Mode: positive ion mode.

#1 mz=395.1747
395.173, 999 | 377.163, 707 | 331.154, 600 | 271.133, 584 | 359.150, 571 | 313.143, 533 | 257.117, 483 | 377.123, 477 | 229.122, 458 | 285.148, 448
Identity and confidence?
Probably not a sample metabolite as such: calcium adduct ion, CaC14H33N3O5S+. It comes off at 3.6 min.

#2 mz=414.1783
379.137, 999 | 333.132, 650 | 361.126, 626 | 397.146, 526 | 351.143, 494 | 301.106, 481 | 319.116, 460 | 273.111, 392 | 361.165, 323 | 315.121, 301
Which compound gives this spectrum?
Likely metal adduct ion. A better scan would help confirm this. It comes off at 3.6 min.

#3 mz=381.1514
381.155, 999 C19H25O8+ (precursor) | 363.146, 742 | 317.139, 574 C18H21O5+ (CH2O2 + H2O lost) | 257.117, 531 C16H17O3+ | 303.123, 526 C17H19O5+ (C2H6O3 lost) | 285.112, 468 C17H17O4+ (C2H8O4 lost) | 271.133, 431 C17H19O3+ | 215.107, 409 C14H15O2+ | 243.102, 403 C15H15O3+ | 345.133, 401 C19H21O6+ (2 H2O lost)
Identity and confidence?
Tentative composition C19H25O8+. It comes off at 3.6 min.

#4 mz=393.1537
393.156, 999 C20H25O8+ (precursor) | 375.144, 411 C20H23O7+ (H2O lost) | 329.139, 402 C19H21O5+ (CH2O2 + H2O lost) | 315.124, 255 | 287.128, 253 C17H19O4+ | 347.150, 247 C19H23O6+ (CH2O2 lost) | 269.117, 246 C17H17O3+ | 241.122, 237 C16H17O2+ | 357.131, 220 | 255.102, 210 C16H15O3+
What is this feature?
Ion C20H25O8+, likely [M+H]+ of C20H24O8; structure open. It comes off at 3.6 min.

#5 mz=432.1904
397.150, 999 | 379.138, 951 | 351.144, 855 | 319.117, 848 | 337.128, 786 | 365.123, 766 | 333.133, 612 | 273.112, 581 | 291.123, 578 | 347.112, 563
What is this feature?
Not annotated. It comes off at 3.6 min.

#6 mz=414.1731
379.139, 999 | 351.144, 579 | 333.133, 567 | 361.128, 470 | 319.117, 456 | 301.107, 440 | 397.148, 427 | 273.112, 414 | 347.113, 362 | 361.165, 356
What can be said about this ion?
Neutral losses: NH3 to 397.148. It comes off at 3.7 min.

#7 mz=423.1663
423.166, 999 C21H27O9+ (precursor) | 405.156, 396 | 327.123, 337 C19H19O5+ (C2H8O4 lost) | 359.149, 320 C20H23O6+ (CH2O2 + H2O lost) | 299.128, 282 C18H19O4+ | 391.144, 263 | 345.135, 254 | 313.143, 246 C19H21O4+ | 387.141, 245 | 211.112, 231 C15H15O+
Which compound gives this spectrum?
Ion C21H27O9+, likely [M+H]+ of C21H26O9; structure open. It comes off at 3.7 min.

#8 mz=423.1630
423.165, 999 C21H27O9+ (precursor) | 405.155, 379 C21H25O8+ (H2O lost) | 327.123, 301 C19H19O5+ (C2H8O4 lost) | 359.150, 287 C20H23O6+ (CH2O2 + H2O lost) | 299.128, 278 C18H19O4+ | 345.134, 250 C19H21O6+ (C2H6O3 lost) | 253.122, 245 C17H17O2+ | 281.117, 229 C18H17O3+ | 341.139, 219 C20H21O5+ (CH6O4 lost) | 387.139, 203
What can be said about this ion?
Ion C21H27O9+, likely [M+H]+ of C21H26O9; structure open. It comes off at 3.7 min.

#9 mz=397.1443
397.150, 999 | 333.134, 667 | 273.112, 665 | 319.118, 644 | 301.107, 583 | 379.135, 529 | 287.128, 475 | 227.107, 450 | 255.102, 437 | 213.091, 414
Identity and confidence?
Probably not a sample metabolite as such: calcium adduct ion, CaC14H31NO7S+. It comes off at 3.7 min.

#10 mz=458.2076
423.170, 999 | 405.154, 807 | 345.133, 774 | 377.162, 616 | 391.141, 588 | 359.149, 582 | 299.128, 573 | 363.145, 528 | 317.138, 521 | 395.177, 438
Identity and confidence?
Likely metal adduct ion. It comes off at 3.7 min.

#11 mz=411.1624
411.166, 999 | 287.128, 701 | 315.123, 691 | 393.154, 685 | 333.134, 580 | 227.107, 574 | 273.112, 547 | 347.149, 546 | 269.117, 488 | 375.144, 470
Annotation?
Probably not a sample metabolite as such: calcium adduct ion, CaC15H33NO7S+. It comes off at 3.7 min.

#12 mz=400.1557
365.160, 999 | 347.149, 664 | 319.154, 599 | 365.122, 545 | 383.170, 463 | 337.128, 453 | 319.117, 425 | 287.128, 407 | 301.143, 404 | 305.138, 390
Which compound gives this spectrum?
Likely metal adduct ion. It comes off at 3.7 min.

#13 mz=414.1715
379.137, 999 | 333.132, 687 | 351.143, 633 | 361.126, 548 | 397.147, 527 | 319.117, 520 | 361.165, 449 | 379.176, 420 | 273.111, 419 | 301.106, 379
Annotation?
Likely metal adduct ion. A better scan would help confirm this. It comes off at 3.7 min.

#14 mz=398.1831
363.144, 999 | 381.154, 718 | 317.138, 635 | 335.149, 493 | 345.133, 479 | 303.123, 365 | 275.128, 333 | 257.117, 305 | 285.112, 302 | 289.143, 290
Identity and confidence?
Unassigned. It comes off at 3.7 min.

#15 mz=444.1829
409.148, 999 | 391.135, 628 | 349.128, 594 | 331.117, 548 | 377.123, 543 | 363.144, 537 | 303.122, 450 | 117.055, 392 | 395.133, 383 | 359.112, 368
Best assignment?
Likely metal adduct ion. It comes off at 3.7 min.

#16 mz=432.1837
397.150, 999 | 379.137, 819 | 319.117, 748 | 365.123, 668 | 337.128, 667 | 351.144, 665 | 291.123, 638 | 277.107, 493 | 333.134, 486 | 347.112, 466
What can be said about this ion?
Likely metal adduct ion. It comes off at 3.8 min.

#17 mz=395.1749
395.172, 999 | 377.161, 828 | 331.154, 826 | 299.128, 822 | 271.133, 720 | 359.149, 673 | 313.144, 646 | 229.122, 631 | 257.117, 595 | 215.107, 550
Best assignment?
Probably not a sample metabolite as such: calcium adduct ion, CaC16H34NO5Cl+. It comes off at 3.8 min.

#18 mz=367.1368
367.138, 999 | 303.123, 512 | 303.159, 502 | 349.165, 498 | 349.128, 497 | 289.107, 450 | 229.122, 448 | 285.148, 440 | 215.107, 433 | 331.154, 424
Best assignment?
Probably not a sample metabolite as such: calcium adduct ion, CaC18H28O3Cl+. It comes off at 3.8 min.

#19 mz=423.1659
423.165, 999 C21H27O9+ (precursor) | 405.154, 355 C21H25O8+ (H2O lost) | 299.128, 346 C18H19O4+ | 345.134, 297 C19H21O6+ (C2H6O3 lost) | 341.139, 266 C20H21O5+ (CH6O4 lost) | 359.150, 260 C20H23O6+ (CH2O2 + H2O lost) | 327.123, 256 C19H19O5+ (C2H8O4 lost) | 285.112, 246 C17H17O4+ | 313.143, 229 C19H21O4+ | 281.117, 228 C18H17O3+
Identity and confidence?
Ion C21H27O9+, likely [M+H]+ of C21H26O9; structure open. It comes off at 3.8 min.

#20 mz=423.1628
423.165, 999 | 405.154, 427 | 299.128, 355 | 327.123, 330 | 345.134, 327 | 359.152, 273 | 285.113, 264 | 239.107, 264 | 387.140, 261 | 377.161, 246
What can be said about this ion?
Probably not a sample metabolite as such: calcium adduct ion, CaC16H33NO7S+. It comes off at 3.8 min.

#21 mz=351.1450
351.144, 999 C18H23O7+ (precursor) | 333.134, 579 C18H21O6+ (H2O lost) | 287.128, 483 C17H19O4+ (CH2O2 + H2O lost) | 245.117, 430 C15H17O3+ | 305.139, 394 C17H21O5+ (CH2O2 lost) | 259.133, 361 C16H19O3+ (C2H4O4 lost) | 273.113, 337 C16H17O4+ (C2H6O3 lost) | 227.107, 301 C15H15O2+ | 199.112, 298 C14H15O+ | 333.171, 294
What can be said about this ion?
Ion C18H23O7+, likely [M+H]+ of C18H22O7; structure open. It comes off at 3.8 min.

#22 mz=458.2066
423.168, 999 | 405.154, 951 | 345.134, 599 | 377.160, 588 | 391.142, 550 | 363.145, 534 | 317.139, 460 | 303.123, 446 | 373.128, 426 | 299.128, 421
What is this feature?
Likely metal adduct ion. It comes off at 3.8 min.

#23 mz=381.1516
381.154, 999 C19H25O8+ (precursor) | 363.143, 637 C19H23O7+ (H2O lost) | 257.117, 611 C16H17O3+ | 317.139, 585 C18H21O5+ (CH2O2 + H2O lost) | 229.122, 468 C15H17O2+ | 303.123, 449 C17H19O5+ (C2H6O3 lost) | 345.134, 401 C19H21O6+ (2 H2O lost) | 275.128, 395 C16H19O4+ | 335.149, 390 C18H23O6+ (CH2O2 lost) | 285.112, 390 C17H17O4+ (C2H8O4 lost)
Best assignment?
Tentative composition C19H25O8+. It comes off at 3.8 min.

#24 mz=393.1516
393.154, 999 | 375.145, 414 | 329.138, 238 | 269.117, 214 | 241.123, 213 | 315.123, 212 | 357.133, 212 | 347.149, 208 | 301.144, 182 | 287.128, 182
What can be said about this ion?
No confident match or formula. It comes off at 3.8 min.

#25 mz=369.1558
113.060, 999 C6H9O2+ | 305.138, 834 C17H21O5+ (CH2O2 + H2O lost) | 245.117, 806 C15H17O3+ | 351.144, 725 C18H23O7+ (H2O lost) | 291.123, 696 C16H19O5+ (C2H6O3 lost) | 231.102, 668 C14H15O3+ | 273.112, 643 C16H17O4+ (C2H8O4 lost) | 141.085, 597 | 333.133, 582 C18H21O6+ (2 H2O lost) | 287.128, 531 C17H19O4+ (CH6O4 lost)
What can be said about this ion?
Ion C18H25O8+, likely [M+H]+ of C18H24O8; structure open. It comes off at 3.8 min.

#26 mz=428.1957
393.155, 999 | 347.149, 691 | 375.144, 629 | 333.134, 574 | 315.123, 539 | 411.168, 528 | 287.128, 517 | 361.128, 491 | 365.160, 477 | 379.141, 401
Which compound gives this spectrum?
Tentative composition C23H32ClNNaO3+. This ion alone may not settle the call. It comes off at 3.8 min.

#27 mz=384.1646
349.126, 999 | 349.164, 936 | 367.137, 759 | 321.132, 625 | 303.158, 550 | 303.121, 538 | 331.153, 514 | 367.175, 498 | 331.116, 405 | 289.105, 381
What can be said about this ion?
No annotation. It comes off at 3.9 min.

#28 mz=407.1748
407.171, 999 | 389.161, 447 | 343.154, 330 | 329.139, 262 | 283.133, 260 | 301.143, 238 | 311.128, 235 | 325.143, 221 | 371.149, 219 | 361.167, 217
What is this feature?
Probably not a sample metabolite as such: calcium adduct ion, CaC17H34NO5Cl+. It comes off at 3.9 min.

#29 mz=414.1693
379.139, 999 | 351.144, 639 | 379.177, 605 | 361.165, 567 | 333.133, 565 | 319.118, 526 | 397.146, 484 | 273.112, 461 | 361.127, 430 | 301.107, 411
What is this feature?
Likely metal adduct ion. It comes off at 3.9 min.

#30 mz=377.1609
377.160, 999 C20H25O7+ (precursor) | 359.150, 400 | 313.144, 337 C19H21O4+ (CH2O2 + H2O lost) | 331.154, 295 C19H23O5+ (CH2O2 lost) | 299.128, 249 C18H19O4+ (C2H6O3 lost) | 285.149, 245 C18H21O3+ (C2H4O4 lost) | 271.133, 229 C17H19O3+ | 341.139, 211 C20H21O5+ (2 H2O lost) | 211.112, 182 C15H15O+ | 267.137, 180 C18H19O2+
Identity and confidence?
Ion C20H25O7+, likely [M+H]+ of C20H24O7; structure open. It comes off at 3.9 min.
Possible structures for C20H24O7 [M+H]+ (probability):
0.07 Ailanthone, C=C1C(O)C2(O)OCC34C(CC5C(C)=CC(=O)C(O)C5(C)C23)OC(=O)CC14
0.05 CC1C(=O)OC2CC34C5CC(C(C)(C)C)C36CC(=O)OC6OC4(C(=O)O5)C21
0.05 Shinjudilactone, CC1=CC(=O)C(O)C2(C)C1CC1OC(=O)CC3C(C)C4(O)C(=O)OCC13C42
0.83 none of these

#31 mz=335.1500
335.150, 999 C18H23O6+ (precursor) | 317.139, 516 C18H21O5+ (H2O lost) | 271.133, 489 C17H19O3+ (CH2O2 + H2O lost) | 229.122, 434 C15H17O2+ | 289.144, 421 C17H21O4+ (CH2O2 lost) | 257.117, 394 C16H17O3+ (C2H6O3 lost) | 243.137, 389 C16H19O2+ (C2H4O4 lost) | 215.106, 374 C14H15O2+ | 211.112, 297 C15H15O+ | 157.101, 286 C12H13+
Which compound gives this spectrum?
Ion C18H23O6+, likely [M+H]+ of C18H22O6; structure open. It comes off at 3.9 min.

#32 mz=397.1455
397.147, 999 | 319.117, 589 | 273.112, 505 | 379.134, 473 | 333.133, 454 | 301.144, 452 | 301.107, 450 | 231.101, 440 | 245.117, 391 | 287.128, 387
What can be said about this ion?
Probably not a sample metabolite as such: calcium adduct ion, CaC17H29N2O4S+. It comes off at 3.9 min.

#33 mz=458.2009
423.167, 999 | 405.153, 783 | 345.133, 733 C19H21O6+ | 363.144, 663 C19H23O7+ (C2H9NO3 lost) | 377.162, 659 | 391.140, 632 | 317.139, 519 C18H21O5+ | 299.128, 484 C18H19O4+ | 303.123, 475 | 285.112, 468
Identity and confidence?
Ion C21H32NO10+, likely [M+NH4]+ of C21H28O10; structure open. It comes off at 3.9 min.

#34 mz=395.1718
395.172, 999 C20H27O8+ (precursor) | 377.161, 799 | 331.154, 671 C19H23O5+ (CH2O2 + H2O lost) | 271.133, 634 C17H19O3+ | 359.149, 610 C20H23O6+ (2 H2O lost) | 317.139, 568 C18H21O5+ (C2H6O3 lost) | 313.143, 545 C19H21O4+ (CH6O4 lost) | 257.117, 532 C16H17O3+ | 299.128, 517 C18H19O4+ (C2H8O4 lost) | 229.122, 463 C15H17O2+
What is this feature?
Ion C20H27O8+, likely [M+H]+ of C20H26O8; structure open. It comes off at 3.9 min.

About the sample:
Source given for the study: environmental samples
Mass spectrometer: Q Exactive
Material: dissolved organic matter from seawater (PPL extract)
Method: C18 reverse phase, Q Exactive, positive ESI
Extract: solid phase extraction (PPL), methanol
Study: Lab ETNP 2017 and 2018
Accession: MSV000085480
